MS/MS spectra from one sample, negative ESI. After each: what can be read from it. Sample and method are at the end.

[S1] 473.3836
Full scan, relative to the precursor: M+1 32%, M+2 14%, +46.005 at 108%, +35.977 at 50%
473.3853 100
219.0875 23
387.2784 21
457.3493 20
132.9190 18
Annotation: Tentative composition C27H53O6-. This ion alone may not settle the call. RT = 9.1 min

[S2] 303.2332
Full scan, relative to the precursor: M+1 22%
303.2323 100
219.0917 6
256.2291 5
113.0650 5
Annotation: Tentative composition C20H31O2-. RT = 9.1 min

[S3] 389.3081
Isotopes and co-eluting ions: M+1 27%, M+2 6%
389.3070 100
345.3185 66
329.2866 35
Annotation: Ion formula C25H41O3-; adduct and structure open. A better scan would help confirm this. RT = 9.1 min

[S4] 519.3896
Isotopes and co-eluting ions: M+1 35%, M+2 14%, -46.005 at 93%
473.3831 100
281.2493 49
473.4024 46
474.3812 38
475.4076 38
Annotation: Tentative composition C28H55O8-. RT = 9.1 min.
Annotated peaks: 281.2493 = C18H33O2-; 473.3831 = C27H53O6- (loss of CH2O2)

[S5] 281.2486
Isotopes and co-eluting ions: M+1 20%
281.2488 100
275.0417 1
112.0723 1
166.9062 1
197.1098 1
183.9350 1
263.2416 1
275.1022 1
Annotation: Tentative composition C18H33O2-. RT = 9.1 min

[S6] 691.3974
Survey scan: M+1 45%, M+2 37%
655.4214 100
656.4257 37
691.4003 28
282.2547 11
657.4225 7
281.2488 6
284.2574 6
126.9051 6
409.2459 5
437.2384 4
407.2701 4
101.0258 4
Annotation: [M+Cl]- of C39H60O8; best candidate, uncertain: CC(C)(C)c1cc(CCC(=O)OCC(CO)(CO)COC(=O)CCc2cc(C(C)(C)C)c(O)c(C(C)(C)C)c2)cc(C(C)(C)C)c1O. This ion alone may not settle the call. RT = 9.1 min.
Annotated peaks: 281.2488 = C18H33O2-; 655.4214 = C39H59O8- (loss of HCl); 691.4003 = precursor

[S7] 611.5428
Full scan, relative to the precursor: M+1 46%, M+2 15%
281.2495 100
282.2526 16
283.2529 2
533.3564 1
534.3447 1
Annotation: Ranked ion formulas (unconfirmed): C41H71O3- (score 0.47, explains 57%). RT = 9.1 min

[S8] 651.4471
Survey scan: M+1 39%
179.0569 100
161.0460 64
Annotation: Tentative composition C37H63O9-. A better scan would help confirm this. RT = 9.1 min.
Annotated peaks: 161.0460 = C6H9O5-; 179.0569 = C6H11O6-

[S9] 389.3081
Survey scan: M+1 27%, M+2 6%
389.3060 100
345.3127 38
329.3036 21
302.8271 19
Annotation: Ion formula C25H41O3-; adduct and structure open. A better scan would help confirm this. RT = 9.1 min

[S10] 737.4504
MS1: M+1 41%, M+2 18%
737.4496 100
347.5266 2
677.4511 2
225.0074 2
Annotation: Tentative composition C37H69O12S-. A better scan would help confirm this. RT = 9.2 min.
Annotated peaks: 225.0074 = C6H9O7S-; 677.4511 = C35H65O12- (loss of C2H4S); 737.4496 = precursor

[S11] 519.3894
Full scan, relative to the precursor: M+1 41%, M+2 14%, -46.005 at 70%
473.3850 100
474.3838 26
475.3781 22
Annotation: Tentative composition C28H55O8-. RT = 9.2 min.
Annotated peaks: 473.3850 = C27H53O6- (loss of CH2O2)

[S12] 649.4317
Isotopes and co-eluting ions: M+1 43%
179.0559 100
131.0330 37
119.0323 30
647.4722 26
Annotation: Tentative composition C37H61O9-. RT = 9.2 min.
Annotated peaks: 179.0559 = C6H11O6-

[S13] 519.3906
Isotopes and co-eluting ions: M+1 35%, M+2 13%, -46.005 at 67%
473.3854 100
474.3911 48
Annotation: Tentative composition C28H55O8-. RT = 9.2 min.
Annotated peaks: 473.3854 = C27H53O6- (loss of CH2O2)

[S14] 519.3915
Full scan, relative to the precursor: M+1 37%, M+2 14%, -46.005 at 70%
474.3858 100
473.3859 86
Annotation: Ion formula C28H55O8-; adduct and structure open. A better scan would help confirm this. Much of the strong signal is not assigned to this ion. RT = 9.3 min

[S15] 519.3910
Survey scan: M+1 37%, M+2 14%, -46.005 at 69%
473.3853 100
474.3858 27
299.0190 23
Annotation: Tentative composition C28H55O8-. RT = 9.3 min.
Annotated peaks: 473.3853 = C27H53O6- (loss of CH2O2)

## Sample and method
Organism or sample type: Asparagopsis taxiformis
Instrument: Bruker timsTOF
Run details: time: Fall; material: gametophyte thalli; sampling year: 2021; month: 10
Data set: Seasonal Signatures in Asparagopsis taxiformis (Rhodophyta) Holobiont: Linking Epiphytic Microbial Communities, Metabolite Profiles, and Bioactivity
